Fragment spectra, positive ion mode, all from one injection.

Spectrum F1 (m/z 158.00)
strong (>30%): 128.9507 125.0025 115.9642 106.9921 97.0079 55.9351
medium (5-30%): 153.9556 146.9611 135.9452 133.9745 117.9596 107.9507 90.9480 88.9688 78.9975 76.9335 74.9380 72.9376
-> Likely inorganic or metal-containing ion. Confidence 0.80. Retention time: 4.2 min.

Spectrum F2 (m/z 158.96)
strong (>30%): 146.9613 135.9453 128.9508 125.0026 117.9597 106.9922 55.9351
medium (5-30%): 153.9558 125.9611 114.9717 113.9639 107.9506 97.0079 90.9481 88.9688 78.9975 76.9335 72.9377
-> Likely inorganic or metal-containing ion. Confidence 0.80. Retention time: 4.2 min.

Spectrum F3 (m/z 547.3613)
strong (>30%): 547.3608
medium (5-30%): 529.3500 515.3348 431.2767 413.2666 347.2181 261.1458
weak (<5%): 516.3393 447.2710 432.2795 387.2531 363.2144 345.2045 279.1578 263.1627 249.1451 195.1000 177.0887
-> Unassigned. Retention time: 4.3 min.

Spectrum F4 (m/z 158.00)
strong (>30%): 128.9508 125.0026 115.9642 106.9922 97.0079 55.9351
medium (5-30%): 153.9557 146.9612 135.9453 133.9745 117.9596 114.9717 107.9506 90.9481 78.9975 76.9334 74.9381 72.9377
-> Likely inorganic or metal-containing ion. Confidence 0.80. Retention time: 4.3 min.

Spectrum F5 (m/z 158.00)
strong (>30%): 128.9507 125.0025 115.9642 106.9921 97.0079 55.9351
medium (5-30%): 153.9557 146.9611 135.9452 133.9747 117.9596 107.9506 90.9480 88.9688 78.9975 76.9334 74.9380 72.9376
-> Likely inorganic or metal-containing ion. Confidence 0.80. Retention time: 4.2 min.

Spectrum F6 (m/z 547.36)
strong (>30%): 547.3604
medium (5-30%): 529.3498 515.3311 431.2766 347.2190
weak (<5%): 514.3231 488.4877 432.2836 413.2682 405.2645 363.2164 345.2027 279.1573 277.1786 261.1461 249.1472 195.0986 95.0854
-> Small ions: 95.0854 C7H11+. Retention time: 4.3 min.

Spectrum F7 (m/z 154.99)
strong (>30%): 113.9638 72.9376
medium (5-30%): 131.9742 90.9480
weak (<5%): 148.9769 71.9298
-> Likely inorganic or metal-containing ion. Confidence 0.80. Retention time: 4.3 min.

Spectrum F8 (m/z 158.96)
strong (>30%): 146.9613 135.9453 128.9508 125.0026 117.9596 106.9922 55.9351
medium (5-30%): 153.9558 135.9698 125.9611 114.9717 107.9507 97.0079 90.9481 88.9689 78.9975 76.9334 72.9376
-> Likely inorganic or metal-containing ion. Confidence 0.80. Retention time: 4.3 min.

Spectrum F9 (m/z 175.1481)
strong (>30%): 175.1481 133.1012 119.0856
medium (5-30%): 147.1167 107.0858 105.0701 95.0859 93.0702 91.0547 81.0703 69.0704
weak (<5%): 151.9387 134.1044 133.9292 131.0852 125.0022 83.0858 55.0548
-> Small ions: 131.0852 C10H11+, 119.0856 C9H11+, 107.0858 C8H11+, 105.0701 C8H9+, 95.0859 C7H11+, 93.0702 C7H9+, 91.0547 C7H7+, 81.0703 C6H9+, 69.0704 C5H9+, 55.0548 C4H7+. Retention time: 4.3 min.

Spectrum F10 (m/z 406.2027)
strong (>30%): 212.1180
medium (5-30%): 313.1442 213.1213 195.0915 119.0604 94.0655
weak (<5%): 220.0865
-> Small ions: 119.0604 C7H7N2+, 94.0655 C6H8N+. Retention time: 4.2 min.

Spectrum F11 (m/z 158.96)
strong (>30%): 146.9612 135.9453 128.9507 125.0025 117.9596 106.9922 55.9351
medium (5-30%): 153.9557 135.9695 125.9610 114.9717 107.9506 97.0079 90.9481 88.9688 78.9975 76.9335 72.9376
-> Likely inorganic or metal-containing ion. Confidence 0.80. Retention time: 4.2 min.

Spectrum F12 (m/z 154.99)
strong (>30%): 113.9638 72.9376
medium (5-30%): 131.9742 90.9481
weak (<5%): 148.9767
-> Likely inorganic or metal-containing ion. Confidence 0.80. Retention time: 4.2 min.

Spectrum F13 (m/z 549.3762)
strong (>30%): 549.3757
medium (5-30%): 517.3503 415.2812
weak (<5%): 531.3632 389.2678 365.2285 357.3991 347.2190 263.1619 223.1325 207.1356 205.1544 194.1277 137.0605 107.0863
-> Small ions: 137.0605 C8H9O2+, 107.0863 C8H11+. Retention time: 4.2 min.

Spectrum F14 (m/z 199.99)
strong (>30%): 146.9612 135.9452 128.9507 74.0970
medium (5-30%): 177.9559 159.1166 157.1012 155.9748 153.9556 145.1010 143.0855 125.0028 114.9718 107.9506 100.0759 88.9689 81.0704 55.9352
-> Reads as iron adduct ion (FeC4H13O3Cl+). Confidence 0.94. Retention time: 4.2 min.

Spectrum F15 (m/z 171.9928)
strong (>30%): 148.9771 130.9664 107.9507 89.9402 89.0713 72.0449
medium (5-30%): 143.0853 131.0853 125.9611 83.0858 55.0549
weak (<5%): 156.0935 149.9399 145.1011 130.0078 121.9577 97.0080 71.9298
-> Likely inorganic or metal-containing ion. Confidence 0.80. Retention time: 4.3 min.

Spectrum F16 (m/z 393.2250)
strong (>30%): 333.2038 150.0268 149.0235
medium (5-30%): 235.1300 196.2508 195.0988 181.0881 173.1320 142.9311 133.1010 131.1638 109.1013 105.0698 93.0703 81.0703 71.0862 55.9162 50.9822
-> Small ions: 173.1320 C13H17+, 109.1013 C8H13+, 105.0698 C8H9+, 93.0703 C7H9+, 81.0703 C6H9+, 71.0862 C5H11+. Retention time: 4.3 min.

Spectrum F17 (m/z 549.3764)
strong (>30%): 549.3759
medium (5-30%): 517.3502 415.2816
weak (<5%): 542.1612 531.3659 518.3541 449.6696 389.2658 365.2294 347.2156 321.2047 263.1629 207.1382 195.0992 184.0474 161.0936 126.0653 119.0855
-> Small ions: 119.0855 C9H11+. Retention time: 4.2 min.

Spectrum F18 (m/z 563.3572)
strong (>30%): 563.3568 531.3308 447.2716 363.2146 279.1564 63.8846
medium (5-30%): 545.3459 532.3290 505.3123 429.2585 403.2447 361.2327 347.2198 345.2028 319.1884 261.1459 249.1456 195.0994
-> Unknown. Retention time: 4.3 min.

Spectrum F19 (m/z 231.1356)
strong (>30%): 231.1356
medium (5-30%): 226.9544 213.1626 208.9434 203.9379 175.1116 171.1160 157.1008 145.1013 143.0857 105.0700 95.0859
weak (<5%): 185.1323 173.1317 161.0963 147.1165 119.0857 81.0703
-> Small ions: 173.1317 C13H17+, 157.1008 C12H13+, 119.0857 C9H11+, 105.0700 C8H9+, 95.0859 C7H11+, 81.0703 C6H9+. Retention time: 4.2 min.

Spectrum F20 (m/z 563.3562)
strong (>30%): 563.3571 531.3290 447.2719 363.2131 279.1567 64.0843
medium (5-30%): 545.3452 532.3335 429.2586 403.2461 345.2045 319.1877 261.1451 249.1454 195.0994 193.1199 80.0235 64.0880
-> Unknown. Retention time: 4.2 min.

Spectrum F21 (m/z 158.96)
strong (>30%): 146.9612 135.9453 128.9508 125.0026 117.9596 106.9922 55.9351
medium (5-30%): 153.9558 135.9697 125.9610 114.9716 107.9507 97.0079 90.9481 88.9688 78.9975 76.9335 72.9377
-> Likely inorganic or metal-containing ion. Confidence 0.80. Retention time: 4.3 min.

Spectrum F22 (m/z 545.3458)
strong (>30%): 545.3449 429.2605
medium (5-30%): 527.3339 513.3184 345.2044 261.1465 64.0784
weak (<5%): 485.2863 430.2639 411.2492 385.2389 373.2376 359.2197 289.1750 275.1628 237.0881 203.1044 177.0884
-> Unknown. Retention time: 4.1 min.

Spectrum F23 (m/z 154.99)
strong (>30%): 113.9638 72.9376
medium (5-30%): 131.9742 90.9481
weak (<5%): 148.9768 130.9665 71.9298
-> Likely inorganic or metal-containing ion. Confidence 0.80. Retention time: 4.2 min.

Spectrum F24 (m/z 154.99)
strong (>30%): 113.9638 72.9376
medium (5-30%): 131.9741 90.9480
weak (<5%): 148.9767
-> Likely inorganic or metal-containing ion. Confidence 0.80. Retention time: 4.3 min.

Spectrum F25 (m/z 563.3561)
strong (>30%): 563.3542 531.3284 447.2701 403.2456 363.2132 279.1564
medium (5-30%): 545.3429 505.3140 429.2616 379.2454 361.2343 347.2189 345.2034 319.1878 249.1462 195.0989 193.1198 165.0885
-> Not annotated. Retention time: 4.2 min.

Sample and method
Sample origin: Euphorbiaceae
Instrument: Q-Exactive Plus
Study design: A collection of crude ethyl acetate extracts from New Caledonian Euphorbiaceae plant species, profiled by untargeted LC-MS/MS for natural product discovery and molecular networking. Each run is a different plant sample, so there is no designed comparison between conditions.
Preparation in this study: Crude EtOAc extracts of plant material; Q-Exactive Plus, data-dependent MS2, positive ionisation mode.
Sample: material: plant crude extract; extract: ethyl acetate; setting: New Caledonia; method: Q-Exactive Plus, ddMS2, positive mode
Data set: New Caledonian Euphorbiaceae part1
Accession: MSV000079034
